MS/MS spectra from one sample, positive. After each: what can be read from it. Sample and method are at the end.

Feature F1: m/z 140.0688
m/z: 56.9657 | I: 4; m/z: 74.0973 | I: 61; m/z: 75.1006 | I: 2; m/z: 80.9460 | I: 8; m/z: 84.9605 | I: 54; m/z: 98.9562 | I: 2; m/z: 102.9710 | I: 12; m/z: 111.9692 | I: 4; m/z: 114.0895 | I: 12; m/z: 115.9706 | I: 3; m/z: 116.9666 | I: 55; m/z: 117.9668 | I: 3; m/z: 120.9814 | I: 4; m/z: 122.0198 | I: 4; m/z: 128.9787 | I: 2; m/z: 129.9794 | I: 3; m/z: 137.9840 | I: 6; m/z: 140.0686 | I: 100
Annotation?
Ion formula probably C5H11NNaO2+. Another ion of the same compound would help confirm this. Some main peaks are unassigned, so the spectrum may be mixed. RT = 3.3 min

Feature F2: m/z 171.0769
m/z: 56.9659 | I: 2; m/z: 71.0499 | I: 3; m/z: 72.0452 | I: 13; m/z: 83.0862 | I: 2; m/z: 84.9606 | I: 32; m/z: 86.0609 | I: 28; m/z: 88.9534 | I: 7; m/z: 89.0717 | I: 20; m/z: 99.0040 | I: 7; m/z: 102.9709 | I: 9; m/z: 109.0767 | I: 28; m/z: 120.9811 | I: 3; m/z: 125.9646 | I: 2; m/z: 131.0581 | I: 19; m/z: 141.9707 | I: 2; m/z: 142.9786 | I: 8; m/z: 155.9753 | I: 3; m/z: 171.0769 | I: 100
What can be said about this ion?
Ion formula probably C7H11N2O3+. The call may need more than this one scan. (p = 0.53). RT = 3.3 min.
Peak assignments: 71.0499: C4H7O+; 72.0452: C3H6NO+; 83.0862: C6H11+; 86.0609: C4H8NO+; 89.0717: C3H9N2O+; 109.0767: C6H9N2+; 171.0769: precursor

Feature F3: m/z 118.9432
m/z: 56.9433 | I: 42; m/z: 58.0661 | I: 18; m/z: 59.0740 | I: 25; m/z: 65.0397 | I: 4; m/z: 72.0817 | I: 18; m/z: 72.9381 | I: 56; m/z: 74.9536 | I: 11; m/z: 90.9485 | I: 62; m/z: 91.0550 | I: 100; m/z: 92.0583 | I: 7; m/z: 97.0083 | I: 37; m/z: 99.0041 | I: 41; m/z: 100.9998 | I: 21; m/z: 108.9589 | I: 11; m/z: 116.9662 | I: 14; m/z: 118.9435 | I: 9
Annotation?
Likely iron adduct ion: FeCH3O3+. (p = 0.97). RT = 3.3 min

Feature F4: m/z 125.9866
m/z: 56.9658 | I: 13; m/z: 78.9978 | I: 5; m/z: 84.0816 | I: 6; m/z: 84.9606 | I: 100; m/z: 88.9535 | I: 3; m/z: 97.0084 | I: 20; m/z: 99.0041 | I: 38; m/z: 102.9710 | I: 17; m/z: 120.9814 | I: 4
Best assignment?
Reads as inorganic or metal-containing ion. (p = 0.80). RT = 3.3 min

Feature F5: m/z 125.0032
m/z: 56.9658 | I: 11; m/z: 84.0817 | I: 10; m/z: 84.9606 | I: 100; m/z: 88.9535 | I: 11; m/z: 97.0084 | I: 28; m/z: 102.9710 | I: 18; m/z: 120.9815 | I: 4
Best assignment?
Reads as inorganic or metal-containing ion. (p = 0.80). RT = 3.3 min

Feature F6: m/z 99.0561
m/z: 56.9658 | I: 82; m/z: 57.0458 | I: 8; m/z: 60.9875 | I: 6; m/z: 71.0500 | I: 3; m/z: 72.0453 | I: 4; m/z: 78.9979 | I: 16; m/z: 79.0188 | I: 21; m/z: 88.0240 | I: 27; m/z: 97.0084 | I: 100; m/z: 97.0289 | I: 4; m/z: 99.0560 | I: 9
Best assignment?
Small ions: 57.0458 C2H5N2+. RT = 3.3 min

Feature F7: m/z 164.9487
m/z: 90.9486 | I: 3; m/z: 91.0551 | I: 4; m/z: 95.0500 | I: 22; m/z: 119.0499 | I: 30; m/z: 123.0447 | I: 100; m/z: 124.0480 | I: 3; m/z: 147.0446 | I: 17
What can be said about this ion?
Reads as inorganic or metal-containing ion. A better scan would help confirm this. (p = 0.54). RT = 3.3 min

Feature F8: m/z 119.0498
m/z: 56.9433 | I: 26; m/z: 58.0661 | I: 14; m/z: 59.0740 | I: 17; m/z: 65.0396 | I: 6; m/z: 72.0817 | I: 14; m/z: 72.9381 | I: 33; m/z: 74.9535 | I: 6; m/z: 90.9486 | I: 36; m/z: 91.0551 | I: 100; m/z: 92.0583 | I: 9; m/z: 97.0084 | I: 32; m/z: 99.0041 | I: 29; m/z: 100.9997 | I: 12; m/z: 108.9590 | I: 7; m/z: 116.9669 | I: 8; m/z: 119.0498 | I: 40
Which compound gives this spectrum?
Ion formula probably C8H7O+. May be an in-source fragment. RT = 3.3 min

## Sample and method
Organism: Equus caballus
Material: blood plasma
Health: equine metabolic syndrome
Method: dd-MS2 acquisition
Study: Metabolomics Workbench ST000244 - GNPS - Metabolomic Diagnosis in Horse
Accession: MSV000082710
